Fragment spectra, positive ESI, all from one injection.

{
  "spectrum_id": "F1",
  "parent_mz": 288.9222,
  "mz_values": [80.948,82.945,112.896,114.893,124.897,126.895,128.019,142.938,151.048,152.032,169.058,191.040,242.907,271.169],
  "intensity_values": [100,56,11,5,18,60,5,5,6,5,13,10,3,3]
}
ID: Likely inorganic or metal-containing ion. tR 37 s.

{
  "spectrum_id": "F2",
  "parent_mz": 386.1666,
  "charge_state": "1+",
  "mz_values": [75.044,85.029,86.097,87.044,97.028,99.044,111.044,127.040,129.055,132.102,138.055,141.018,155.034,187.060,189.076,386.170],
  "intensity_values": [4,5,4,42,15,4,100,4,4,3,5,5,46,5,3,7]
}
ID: Ion C14H28NO11+, likely [M+NH4]+ of C14H24O11; structure open. tR 67 s.
Peak assignments: 85.029 = C4H5O2+; 87.044 = C4H7O2+; 97.028 = C5H5O2+; 111.044 = C6H7O2+; 129.055 = C6H9O3+; 141.018 = C6H5O4+; 155.034 = C7H7O4+; 187.060 = C8H11O5+; 386.170 = C14H28NO11+ (precursor)

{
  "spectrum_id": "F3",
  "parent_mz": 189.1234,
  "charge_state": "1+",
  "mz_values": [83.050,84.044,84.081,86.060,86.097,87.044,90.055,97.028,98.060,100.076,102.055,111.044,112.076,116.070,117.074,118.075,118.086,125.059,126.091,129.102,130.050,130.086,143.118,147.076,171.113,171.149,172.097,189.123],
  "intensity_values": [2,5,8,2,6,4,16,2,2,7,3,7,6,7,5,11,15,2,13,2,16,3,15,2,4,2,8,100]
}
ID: Ion C8H17N2O3+, likely [M+H]+ of C8H16N2O3; structure open. tR 53 s.
Peak assignments: 83.050 = C5H7O+; 84.044 = C4H6NO+; 84.081 = C5H10N+; 86.060 = C4H8NO+; 86.097 = C5H12N+; 87.044 = C4H7O2+; 90.055 = C3H8NO2+ (loss of C5H9NO); 97.028 = C5H5O2+ (loss of C3H12N2O); 98.060 = C5H8NO+ (loss of C3H9NO2); 100.076 = C5H10NO+ (loss of C3H7NO2); 102.055 = C4H8NO2+ (loss of C4H9NO); 111.044 = C6H7O2+ (loss of C2H10N2O); 112.076 = C6H10NO+ (loss of C2H7NO2); 116.070 = C5H10NO2+ (loss of C3H7NO); 118.086 = C5H12NO2+ (loss of C3H5NO); 125.059 = C7H9O2+ (loss of CH8N2O); 126.091 = C7H12NO+ (loss of CH5NO2); 129.102 = C6H13N2O+ (loss of C2H4O2); 130.050 = C5H8NO3+ (loss of C3H9N); 130.086 = C6H12NO2+ (loss of C2H5NO); 143.118 = C7H15N2O+ (loss of CH2O2); 147.076 = C5H11N2O3+ (loss of C3H6); 171.113 = C8H15N2O2+ (loss of H2O); 172.097 = C8H14NO3+ (loss of NH3); 189.123 = C8H17N2O3+ (precursor)

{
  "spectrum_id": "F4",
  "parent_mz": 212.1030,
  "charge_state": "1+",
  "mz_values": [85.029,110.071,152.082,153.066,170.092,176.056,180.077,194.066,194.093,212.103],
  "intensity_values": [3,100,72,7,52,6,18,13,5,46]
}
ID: [M+H]+ of C9H13N3O3, probably methyl (2S)-2-acetamido-3-(1H-imidazol-5-yl)propanoate, COC(=O)C(Cc1cnc[nH]1)NC(C)=O. tR 54 s.
Peak assignments: 110.071 = C5H8N3+ histidine immonium; 152.082 = C7H10N3O+ (loss of C2H4O2); 153.066 = C7H9N2O2+ (loss of C2H5NO); 170.092 = C7H12N3O2+ (loss of C2H2O); 180.077 = C8H10N3O2+ (loss of CH4O); 194.093 = C9H12N3O2+ (loss of H2O); 212.103 = C9H14N3O3+ (precursor)
Chance of each structure for C9H13N3O3 [M+H]+: methyl (2S)-2-acetamido-3-(1H-imidazol-5-yl)propanoate, COC(=O)C(Cc1cnc[nH]1)NC(C)=O, p=72%; not listed, p=28%

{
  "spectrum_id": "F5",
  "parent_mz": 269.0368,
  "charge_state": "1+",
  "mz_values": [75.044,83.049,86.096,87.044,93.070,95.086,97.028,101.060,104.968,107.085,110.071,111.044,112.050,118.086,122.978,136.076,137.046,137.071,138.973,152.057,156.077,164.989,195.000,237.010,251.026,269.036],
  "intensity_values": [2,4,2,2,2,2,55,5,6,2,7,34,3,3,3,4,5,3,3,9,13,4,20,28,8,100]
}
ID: Neutral losses: H2O to 251.026, CH4O to 237.010. Candidate ion formulas, none certain: C16H10ClO2+ (55% of fragment height). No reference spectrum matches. tR 51 s.

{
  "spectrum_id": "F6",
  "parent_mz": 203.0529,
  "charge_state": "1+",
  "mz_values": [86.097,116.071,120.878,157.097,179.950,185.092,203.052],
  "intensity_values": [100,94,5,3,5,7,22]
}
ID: No formula scored well. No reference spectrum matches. tR 40 s.

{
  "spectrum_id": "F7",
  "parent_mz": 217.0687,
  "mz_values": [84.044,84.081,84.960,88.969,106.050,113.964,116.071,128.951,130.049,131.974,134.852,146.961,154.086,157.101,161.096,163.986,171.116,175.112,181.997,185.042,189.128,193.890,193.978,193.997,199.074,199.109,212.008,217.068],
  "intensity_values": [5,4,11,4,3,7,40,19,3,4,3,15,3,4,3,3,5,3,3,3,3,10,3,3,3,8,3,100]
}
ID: Best ion formula, uncertain: C7H14NaO6+. Another ion of the same compound would help confirm this. tR 50 s.

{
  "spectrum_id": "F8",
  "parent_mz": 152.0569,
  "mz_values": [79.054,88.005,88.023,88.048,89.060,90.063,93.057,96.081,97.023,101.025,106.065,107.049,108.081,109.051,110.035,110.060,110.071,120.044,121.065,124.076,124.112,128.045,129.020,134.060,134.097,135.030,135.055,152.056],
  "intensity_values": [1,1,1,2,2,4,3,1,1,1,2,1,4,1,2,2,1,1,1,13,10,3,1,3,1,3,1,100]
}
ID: Best ion formula, uncertain: C5H6N5O+. tR 65 s.

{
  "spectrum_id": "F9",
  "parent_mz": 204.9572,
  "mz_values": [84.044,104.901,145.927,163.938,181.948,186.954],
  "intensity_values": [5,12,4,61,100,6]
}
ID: Likely inorganic or metal-containing ion. This scan alone may not settle the call. tR 38 s.

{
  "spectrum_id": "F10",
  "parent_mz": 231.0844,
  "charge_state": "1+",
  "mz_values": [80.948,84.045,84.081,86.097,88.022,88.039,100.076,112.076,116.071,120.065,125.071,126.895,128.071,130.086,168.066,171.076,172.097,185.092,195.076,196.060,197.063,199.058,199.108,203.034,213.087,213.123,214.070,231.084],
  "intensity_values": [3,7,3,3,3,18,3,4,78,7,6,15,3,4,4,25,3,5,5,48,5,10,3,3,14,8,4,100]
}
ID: Neutral losses: CH4O to 199.058. By mass alone: 171.076 C7H11N2O3+, 125.071 C6H9N2O+, 120.065 C4H10NO3+, 112.076 C6H10NO+, 88.039 C3H6NO2+, 84.045 C4H6NO+. No formula scored well. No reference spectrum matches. tR 43 s.

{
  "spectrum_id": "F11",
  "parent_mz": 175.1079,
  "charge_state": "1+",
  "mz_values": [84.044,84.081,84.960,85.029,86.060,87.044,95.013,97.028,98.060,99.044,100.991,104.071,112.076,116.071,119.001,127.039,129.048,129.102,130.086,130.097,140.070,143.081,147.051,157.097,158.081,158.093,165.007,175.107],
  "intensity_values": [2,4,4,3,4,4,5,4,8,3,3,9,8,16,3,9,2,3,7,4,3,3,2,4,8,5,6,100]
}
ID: Ion C7H15N2O3+, likely [M+H]+ of C7H14N2O3; structure open. tR 52 s.
Peak assignments: 84.044 = C4H6NO+ (loss of C3H9NO2); 84.081 = C5H10N+ (loss of C2H5NO3); 85.029 = C4H5O2+ (loss of C3H10N2O); 86.060 = C4H8NO+ (loss of C3H7NO2); 87.044 = C4H7O2+ (loss of C3H8N2O); 95.013 = C5H3O2+ (loss of C2H12N2O); 97.028 = C5H5O2+ (loss of C2H10N2O); 98.060 = C5H8NO+ (loss of C2H7NO2); 99.044 = C5H7O2+ (loss of C2H8N2O); 104.071 = C4H10NO2+ (loss of C3H5NO); 112.076 = C6H10NO+ (loss of CH5NO2); 116.071 = C5H10NO2+ (loss of C2H5NO); 129.102 = C6H13N2O+ (loss of CH2O2); 130.086 = C6H12NO2+ (loss of CH3NO); 140.070 = C7H10NO2+ (loss of H2O + NH3); 143.081 = C6H11N2O2+ (loss of CH4O); 157.097 = C7H13N2O2+ (loss of H2O); 158.081 = C7H12NO3+ (loss of NH3); 175.107 = C7H15N2O3+ (precursor)

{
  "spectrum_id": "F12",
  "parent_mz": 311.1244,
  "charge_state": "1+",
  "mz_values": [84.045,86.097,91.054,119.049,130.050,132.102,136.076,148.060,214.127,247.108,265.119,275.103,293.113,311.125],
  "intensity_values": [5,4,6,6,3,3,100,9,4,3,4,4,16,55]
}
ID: Likely tyrosylglutamic acid, NC(Cc1ccc(O)cc1)C(=O)NC(CCC(=O)O)C(=O)O or a close isomer (C14H18N2O6, [M+H]+). Likely class: Carboxylic acids and derivatives. tR 64 s.
Peak assignments: 84.045 = C4H6NO+; 86.097 = C5H12N+; 91.054 = C7H7+; 119.049 = C8H7O+; 136.076 = C8H10NO+; 148.060 = C5H10NO4+; 265.119 = C13H17N2O4+ (loss of CH2O2); 275.103 = C14H15N2O4+ (loss of 2 H2O); 293.113 = C14H17N2O5+ (loss of H2O); 311.125 = C14H19N2O6+ (precursor)
Chance of each structure for C14H18N2O6 [M+H]+: tyrosylglutamic acid, NC(Cc1ccc(O)cc1)C(=O)NC(CCC(=O)O)C(=O)O, p=72%; not listed, p=28%

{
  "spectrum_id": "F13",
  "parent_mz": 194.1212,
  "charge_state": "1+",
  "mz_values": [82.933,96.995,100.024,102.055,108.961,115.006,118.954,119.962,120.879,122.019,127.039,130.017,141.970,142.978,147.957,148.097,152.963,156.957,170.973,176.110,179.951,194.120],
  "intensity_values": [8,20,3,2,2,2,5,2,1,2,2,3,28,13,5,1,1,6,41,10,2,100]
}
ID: Neutral losses: H2O to 176.110. No formula scored well. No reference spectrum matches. tR 48 s.

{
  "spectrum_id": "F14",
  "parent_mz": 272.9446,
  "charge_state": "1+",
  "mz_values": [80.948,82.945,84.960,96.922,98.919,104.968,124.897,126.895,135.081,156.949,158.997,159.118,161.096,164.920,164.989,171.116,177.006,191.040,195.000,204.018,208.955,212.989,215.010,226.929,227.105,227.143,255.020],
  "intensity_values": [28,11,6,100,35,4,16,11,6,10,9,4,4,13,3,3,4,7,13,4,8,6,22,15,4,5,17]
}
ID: Likely inorganic or metal-containing ion. tR 38 s.

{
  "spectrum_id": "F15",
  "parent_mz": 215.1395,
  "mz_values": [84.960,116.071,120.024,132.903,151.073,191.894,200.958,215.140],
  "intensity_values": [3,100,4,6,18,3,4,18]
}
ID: Best ion formula, uncertain: C10H19N2O3+. The call may need more than this one scan. tR 45 s.
Peak assignments: 116.071 = C5H10NO2+ (loss of C5H9NO); 215.140 = C10H19N2O3+ (precursor)

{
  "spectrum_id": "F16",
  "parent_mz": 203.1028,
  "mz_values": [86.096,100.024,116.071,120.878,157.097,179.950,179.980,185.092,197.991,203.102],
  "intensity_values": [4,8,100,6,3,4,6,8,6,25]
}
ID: [M+CH3CN+H]+ of C6H11NO4; best candidate, uncertain: Glutamic acid gamma methyl ester, COC(=O)CCC(N)C(=O)O. Another ion of the same compound would help confirm this. tR 49 s.
Peak assignments: 116.071 = C5H10NO2+ (loss of C3H5NO2); 185.092 = C8H13N2O3+ (loss of H2O); 203.102 = C8H15N2O4+ (precursor)

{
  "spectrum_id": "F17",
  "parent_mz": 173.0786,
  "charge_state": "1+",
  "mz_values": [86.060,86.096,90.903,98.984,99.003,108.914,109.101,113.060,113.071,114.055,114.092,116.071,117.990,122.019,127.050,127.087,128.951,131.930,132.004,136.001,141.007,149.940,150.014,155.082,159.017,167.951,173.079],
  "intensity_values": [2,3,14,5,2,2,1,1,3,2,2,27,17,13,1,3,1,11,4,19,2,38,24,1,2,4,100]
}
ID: Best ion formula, uncertain: C6H14NaO4+. The call may need more than this one scan. Much of the strong signal is not assigned to this ion. tR 44 s.

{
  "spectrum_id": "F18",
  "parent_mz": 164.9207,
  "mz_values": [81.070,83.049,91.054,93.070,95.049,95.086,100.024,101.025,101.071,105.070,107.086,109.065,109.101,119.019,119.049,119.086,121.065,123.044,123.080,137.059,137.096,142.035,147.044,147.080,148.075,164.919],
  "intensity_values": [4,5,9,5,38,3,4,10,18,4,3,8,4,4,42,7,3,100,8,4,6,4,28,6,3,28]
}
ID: No formula scored well. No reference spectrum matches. tR 39 s.

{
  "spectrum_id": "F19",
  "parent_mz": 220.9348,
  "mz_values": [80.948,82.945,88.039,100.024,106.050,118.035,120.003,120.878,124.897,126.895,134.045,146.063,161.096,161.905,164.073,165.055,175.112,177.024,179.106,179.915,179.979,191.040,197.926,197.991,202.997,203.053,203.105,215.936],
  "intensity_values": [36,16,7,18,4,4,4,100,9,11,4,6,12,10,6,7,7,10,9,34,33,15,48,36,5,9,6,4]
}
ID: Likely inorganic or metal-containing ion. This scan alone may not settle the call. tR 37 s.

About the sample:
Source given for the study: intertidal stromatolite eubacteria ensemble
Acquired on: Q Exactive
Setting: stromatolite barrage pool
Extract: methanol (100%)
Site: S7
Method: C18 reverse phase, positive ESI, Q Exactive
Material: pool water (dissolved organic matter)
Title: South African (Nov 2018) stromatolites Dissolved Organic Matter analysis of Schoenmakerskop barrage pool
